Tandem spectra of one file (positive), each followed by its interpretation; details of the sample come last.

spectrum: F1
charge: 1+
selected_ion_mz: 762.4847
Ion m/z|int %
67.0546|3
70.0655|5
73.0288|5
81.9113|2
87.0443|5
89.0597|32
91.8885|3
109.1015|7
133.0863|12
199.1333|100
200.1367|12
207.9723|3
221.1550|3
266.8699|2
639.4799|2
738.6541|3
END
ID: Best ion formula, uncertain: C35H72NO16+. Retention time: 231 s.
Annotated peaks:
  199.1333 C11H19O3+
  133.0863 C6H13O3+
  109.1015 C8H13+
  89.0597 C4H9O2+
  87.0443 C4H7O2+
  73.0288 C3H5O2+

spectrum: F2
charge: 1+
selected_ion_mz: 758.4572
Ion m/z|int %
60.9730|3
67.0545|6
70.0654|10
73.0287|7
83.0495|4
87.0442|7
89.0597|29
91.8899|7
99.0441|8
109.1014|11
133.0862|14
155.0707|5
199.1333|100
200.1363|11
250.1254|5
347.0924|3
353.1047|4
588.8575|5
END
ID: Small ions: 155.0707 C8H11O3+, 133.0862 C6H13O3+, 109.1014 C8H13+, 99.0441 C5H7O2+, 89.0597 C4H9O2+, 87.0442 C4H7O2+, 73.0287 C3H5O2+, 70.0654 C4H8N+, 67.0545 C5H7+. Commonly read as 89.0597 (polyethylene glycol unit), though other structures fit. No formula scored well. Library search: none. Retention time: 231 s.

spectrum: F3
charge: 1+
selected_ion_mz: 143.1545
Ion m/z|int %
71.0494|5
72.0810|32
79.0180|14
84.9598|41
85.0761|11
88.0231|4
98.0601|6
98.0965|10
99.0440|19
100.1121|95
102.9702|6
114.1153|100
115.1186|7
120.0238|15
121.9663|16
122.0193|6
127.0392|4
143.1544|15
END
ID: Ion C8H19N2+, likely [M+H]+ of C8H18N2; structure open. Retention time: 232 s.
Annotated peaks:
  143.1544 precursor
  100.1121 C6H14N+ (loss of C2H5N)
  98.0965 C6H12N+ (loss of C2H7N)
  85.0761 C4H9N2+ (loss of C4H10)
  72.0810 C4H10N+ (loss of C4H9N)

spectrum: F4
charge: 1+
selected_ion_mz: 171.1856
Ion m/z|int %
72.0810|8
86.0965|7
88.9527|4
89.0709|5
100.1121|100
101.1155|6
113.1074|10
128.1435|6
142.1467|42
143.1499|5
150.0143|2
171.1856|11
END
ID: Ion C10H23N2+, likely [M+H]+ of C10H22N2; structure open. Retention time: 233 s.
Annotated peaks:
  171.1856 precursor
  128.1435 C8H18N+ (loss of C2H5N)
  113.1074 C6H13N2+ (loss of C4H10)
  100.1121 C6H14N+ (loss of C4H9N)
  86.0965 C5H12N+ (loss of C5H11N)
  72.0810 C4H10N+ (loss of C6H13N)
Candidates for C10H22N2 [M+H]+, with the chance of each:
  N,N,N',N'-tetraethylethene-1,2-diamine, CCN(C=CN(CC)CC)CC, p=0.17
  not listed, p=0.83

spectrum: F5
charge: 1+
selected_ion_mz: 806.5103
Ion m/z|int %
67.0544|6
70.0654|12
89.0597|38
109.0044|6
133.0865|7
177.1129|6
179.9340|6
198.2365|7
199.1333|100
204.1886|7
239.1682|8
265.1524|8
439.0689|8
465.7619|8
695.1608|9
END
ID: Small ions: 133.0865 C6H13O3+, 89.0597 C4H9O2+, 70.0654 C4H8N+, 67.0544 C5H7+. Commonly read as 89.0597 (polyethylene glycol unit), though other structures fit. No formula scored well. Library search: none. Retention time: 235 s.

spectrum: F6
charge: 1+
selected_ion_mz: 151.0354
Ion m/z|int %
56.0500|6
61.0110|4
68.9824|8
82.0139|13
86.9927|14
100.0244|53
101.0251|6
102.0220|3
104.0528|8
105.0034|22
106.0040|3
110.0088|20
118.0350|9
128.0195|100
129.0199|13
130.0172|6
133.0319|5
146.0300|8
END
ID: Likely magnesium adduct ion: MgC5H7N2O2+. Retention time: 236 s.

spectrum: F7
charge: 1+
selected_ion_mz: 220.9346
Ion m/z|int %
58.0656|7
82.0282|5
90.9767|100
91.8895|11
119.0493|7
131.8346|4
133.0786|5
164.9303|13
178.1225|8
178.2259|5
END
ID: Reads as inorganic or metal-containing ion. Retention time: 238 s.

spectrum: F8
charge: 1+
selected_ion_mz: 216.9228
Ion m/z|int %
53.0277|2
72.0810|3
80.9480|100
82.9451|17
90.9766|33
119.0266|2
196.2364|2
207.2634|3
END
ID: Likely salt cluster ion: C2O2ClF3Na3+. Retention time: 241 s.

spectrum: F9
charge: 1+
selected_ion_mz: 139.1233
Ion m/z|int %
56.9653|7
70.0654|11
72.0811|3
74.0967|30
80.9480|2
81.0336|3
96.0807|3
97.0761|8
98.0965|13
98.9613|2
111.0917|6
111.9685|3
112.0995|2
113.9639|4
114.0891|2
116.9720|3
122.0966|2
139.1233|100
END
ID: Best ion formula, uncertain: C8H15N2+. This spectrum alone may not be enough to confirm it. Retention time: 243 s.
Annotated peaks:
  139.1233 precursor
  122.0966 C8H12N+ (loss of NH3)
  111.0917 C6H11N2+ (loss of C2H4)
  98.0965 C6H12N+ (loss of C2H3N)
  97.0761 C5H9N2+ (loss of C3H6)
  96.0807 C6H10N+ (loss of C2H5N)
  74.0967 C4H12N+ (loss of C4H3N)
  72.0811 C4H10N+ (loss of C4H5N)
  70.0654 C4H8N+ (loss of C4H7N)

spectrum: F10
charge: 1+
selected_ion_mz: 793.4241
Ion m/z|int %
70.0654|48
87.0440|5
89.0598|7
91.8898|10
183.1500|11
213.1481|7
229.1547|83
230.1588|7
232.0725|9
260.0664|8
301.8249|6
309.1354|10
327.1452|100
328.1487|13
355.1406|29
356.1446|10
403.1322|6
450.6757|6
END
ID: Small ions: 89.0598 C4H9O2+, 70.0654 C4H8N+. Commonly read as 70.0654 (proline immonium), though other structures fit. No formula scored well. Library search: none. Retention time: 244 s.

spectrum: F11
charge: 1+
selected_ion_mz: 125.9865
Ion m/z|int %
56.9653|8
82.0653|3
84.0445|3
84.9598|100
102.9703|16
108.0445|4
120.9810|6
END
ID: Likely calcium adduct ion: CaC3H4NO2+. Retention time: 245 s.

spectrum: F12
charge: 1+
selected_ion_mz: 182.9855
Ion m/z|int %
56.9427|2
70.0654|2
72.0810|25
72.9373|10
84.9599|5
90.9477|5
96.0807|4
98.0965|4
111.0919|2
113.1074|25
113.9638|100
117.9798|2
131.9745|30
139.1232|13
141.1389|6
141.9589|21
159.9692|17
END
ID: Reads as inorganic or metal-containing ion. Retention time: 245 s.

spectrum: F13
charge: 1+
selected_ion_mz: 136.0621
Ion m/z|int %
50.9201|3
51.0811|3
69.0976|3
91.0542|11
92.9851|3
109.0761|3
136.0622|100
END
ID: Best ion formula, uncertain: C5H6N5+. This scan alone may not settle the call. Retention time: 246 s.

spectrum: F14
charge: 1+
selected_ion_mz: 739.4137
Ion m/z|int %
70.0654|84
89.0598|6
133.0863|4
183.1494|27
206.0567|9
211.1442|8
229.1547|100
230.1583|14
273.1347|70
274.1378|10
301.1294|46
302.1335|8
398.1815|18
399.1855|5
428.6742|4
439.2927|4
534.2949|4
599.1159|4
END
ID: Ion C37H55N8O8+, likely [M+H]+ of C37H54N8O8; structure open. Retention time: 247 s.
Annotated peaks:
  273.1347 C14H17N4O2+
  229.1547 C11H21N2O3+
  211.1442 C11H19N2O2+
  206.0567 C9H8N3O3+
  183.1494 C10H19N2O+
  70.0654 C4H8N+

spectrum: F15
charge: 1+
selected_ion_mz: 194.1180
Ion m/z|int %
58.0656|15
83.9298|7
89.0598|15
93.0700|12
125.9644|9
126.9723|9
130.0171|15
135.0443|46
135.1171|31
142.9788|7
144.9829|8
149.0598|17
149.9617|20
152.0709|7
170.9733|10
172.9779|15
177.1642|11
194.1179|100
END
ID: Ion C11H16NO2+, likely [M+H]+ of C11H15NO2; structure open. This scan alone may not settle the call. Retention time: 248 s.
Annotated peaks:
  194.1179 precursor
  152.0709 C8H10NO2+ (loss of C3H6)
  149.0598 C9H9O2+ (loss of C2H7N)
  135.1171 C10H15+ (loss of CHNO2)
  135.0443 C8H7O2+ (loss of C3H9N)
  93.0700 C7H9+
  58.0656 C3H8N+

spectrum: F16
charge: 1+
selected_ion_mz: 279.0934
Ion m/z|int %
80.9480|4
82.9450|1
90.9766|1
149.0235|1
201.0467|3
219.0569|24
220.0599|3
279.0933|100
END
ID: Best ion formula, uncertain: C18H16OP+. Retention time: 250 s.

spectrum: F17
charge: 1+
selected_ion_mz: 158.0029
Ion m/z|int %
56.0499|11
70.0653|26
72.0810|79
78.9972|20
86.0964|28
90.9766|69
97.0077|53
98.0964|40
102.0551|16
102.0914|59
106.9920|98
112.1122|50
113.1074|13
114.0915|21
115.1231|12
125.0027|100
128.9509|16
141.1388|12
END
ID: No formula scored well. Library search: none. Retention time: 251 s.

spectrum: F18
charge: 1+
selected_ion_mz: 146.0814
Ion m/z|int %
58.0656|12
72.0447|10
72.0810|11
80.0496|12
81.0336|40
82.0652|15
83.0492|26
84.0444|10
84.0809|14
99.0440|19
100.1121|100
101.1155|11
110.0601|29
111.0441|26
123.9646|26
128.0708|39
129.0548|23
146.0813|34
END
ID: Ion C6H12NO3+, likely [M+H]+ of C6H11NO3; structure open. Retention time: 254 s.
Annotated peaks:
  146.0813 precursor
  129.0548 C6H9O3+ (loss of NH3)
  128.0708 C6H10NO2+ (loss of H2O)
  111.0441 C6H7O2+ (loss of H2O + NH3)
  110.0601 C6H8NO+ (loss of 2 H2O)
  99.0440 C5H7O2+ (loss of CH5NO)
  84.0809 C5H10N+ (loss of CH2O3)
  84.0444 C4H6NO+ (loss of C2H6O2)
  83.0492 C5H7O+ (loss of CH5NO2)
  82.0652 C5H8N+ (loss of CH2O2 + H2O)
  81.0336 C5H5O+ (loss of CH7NO2)
  80.0496 C5H6N+ (loss of CH6O3)
  72.0810 C4H10N+ (loss of C2H2O3)
  72.0447 C3H6NO+ (loss of C3H6O2)
  58.0656 C3H8N+ (loss of C3H4O3)

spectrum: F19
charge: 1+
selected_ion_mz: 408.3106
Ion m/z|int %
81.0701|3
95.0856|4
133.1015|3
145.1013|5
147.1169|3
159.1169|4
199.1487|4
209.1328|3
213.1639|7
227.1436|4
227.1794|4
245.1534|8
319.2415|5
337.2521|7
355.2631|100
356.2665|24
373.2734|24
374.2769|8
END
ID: Tentatively 7alpha-hydroxy-3-oxo-5beta-cholan-24-oate, CC(CCC(=O)O)C1CCC2C3C(O)CC4CC(=O)CCC4(C)C3CCC12C or a related isomer (C24H38O4, [M+NH4]+). Class: Steroids and steroid derivatives. Retention time: 257 s.
Annotated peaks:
  373.2734 C24H37O3+ (loss of H2O + NH3)
  355.2631 C24H35O2+ (loss of 2 H2O + NH3)
  337.2521 C24H33O+ (loss of H9NO3)
  319.2415 C24H31+ (loss of H11NO4)
  213.1639 C16H21+
  159.1169 C12H15+
  145.1013 C11H13+
Candidates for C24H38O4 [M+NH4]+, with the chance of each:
  Apocholic acid, CC(CCC(=O)O)C1CCC2=C3CCC4CC(O)CCC4(C)C3CC(O)C21C, p=0.30
  7alpha-hydroxy-3-oxo-5beta-cholan-24-oate, CC(CCC(=O)O)C1CCC2C3C(O)CC4CC(=O)CCC4(C)C3CCC12C, p=0.12
  not listed, p=0.58

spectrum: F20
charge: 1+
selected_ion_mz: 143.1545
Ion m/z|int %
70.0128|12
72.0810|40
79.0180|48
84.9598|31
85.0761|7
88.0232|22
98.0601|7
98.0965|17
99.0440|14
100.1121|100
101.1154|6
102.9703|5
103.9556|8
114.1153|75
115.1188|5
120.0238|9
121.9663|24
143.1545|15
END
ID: Ion C8H19N2+, likely [M+H]+ of C8H18N2; structure open. Retention time: 263 s.
Annotated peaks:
  143.1545 precursor
  100.1121 C6H14N+ (loss of C2H5N)
  98.0965 C6H12N+ (loss of C2H7N)
  85.0761 C4H9N2+ (loss of C4H10)
  72.0810 C4H10N+ (loss of C4H9N)

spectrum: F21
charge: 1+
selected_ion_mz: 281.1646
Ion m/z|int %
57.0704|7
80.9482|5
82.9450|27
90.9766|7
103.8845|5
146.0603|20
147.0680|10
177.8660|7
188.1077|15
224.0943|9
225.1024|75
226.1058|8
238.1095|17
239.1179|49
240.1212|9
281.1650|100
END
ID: Best ion formula, uncertain: C18H21N2O+. Retention time: 266 s.
Annotated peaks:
  281.1650 precursor
  239.1179 C15H15N2O+ (loss of C3H6)
  238.1095 C15H14N2O+•
  225.1024 C14H13N2O+ (loss of C4H8)
  224.0943 C14H12N2O+•
  188.1077 C12H14NO+ (loss of C6H7N)
  147.0680 C9H9NO+•
  146.0603 C9H8NO+
  57.0704 C4H9+

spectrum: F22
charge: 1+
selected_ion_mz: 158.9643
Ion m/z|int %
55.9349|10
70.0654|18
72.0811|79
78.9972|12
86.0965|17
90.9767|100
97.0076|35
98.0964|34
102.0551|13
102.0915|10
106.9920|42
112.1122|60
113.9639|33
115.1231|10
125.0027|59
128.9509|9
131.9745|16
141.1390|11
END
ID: Mass differences fit HPO3 to 78.9972. No formula scored well. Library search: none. Retention time: 266 s.

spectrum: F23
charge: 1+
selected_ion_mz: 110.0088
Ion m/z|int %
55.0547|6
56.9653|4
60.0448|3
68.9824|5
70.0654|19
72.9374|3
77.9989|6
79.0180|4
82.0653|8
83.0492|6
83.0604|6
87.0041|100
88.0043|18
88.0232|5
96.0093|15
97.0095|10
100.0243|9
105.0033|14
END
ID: Likely magnesium adduct ion: MgC3H4NO2+. Retention time: 271 s.

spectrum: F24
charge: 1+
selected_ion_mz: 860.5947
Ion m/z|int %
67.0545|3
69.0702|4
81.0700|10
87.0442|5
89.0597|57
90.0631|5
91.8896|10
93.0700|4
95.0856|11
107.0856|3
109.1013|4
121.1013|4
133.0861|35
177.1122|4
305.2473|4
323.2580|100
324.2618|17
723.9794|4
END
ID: Best ion formula, uncertain: C42H86NO16+. This spectrum alone may not be enough to confirm it. Retention time: 272 s.
Annotated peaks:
  323.2580 C20H35O3+
  177.1122 C8H17O4+
  133.0861 C6H13O3+
  95.0856 C7H11+
  89.0597 C4H9O2+
  87.0442 C4H7O2+
  81.0700 C6H9+

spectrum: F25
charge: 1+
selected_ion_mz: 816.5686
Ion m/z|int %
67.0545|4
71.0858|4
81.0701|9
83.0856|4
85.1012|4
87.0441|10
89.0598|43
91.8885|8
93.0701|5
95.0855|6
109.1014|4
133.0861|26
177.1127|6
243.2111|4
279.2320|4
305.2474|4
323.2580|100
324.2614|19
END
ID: Best ion formula, uncertain: C40H82NO15+. This spectrum alone may not be enough to confirm it. Retention time: 272 s.
Annotated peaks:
  323.2580 C20H35O3+
  243.2111 C18H27+
  177.1127 C8H17O4+
  133.0861 C6H13O3+
  109.1014 C8H13+
  95.0855 C7H11+
  93.0701 C7H9+
  89.0598 C4H9O2+
  87.0441 C4H7O2+
  85.1012 C6H13+
  83.0856 C6H11+
  81.0701 C6H9+
Candidates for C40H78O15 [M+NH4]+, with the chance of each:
  CCCCCCCC(=O)OCCOCCOCCOCCOCCOCCOCCOCCOCCOCCOCCOCCOC(=O)CCCCCCC, p=0.27
  CCCCCCCCCC(=O)OCCOCCOCCOCCOCCOCCOCCOCCOCCOCCOCCOCCOC(=O)CCCCC, p=0.07
  CCCCC(CC)C(=O)OCCOCCOCCOCCOCCOCCOCCOCCOCCOCCOCCOCCOC(=O)C(CC)CCCC, p=0.07
  CCCCCCCC(=O)OCCOCCOCCOCCOCCOCCOCCOCCOCCOCCOCCOCCOC(=O)C(CC)CCCC, p=0.06
  not listed, p=0.53

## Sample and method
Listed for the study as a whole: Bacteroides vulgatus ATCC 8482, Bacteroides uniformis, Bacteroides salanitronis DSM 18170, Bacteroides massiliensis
MS platform: Q Exactive
Preparation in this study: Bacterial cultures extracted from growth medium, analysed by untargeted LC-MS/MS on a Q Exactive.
Sample metadata: strain: Lactobacillus johnsonii
Title: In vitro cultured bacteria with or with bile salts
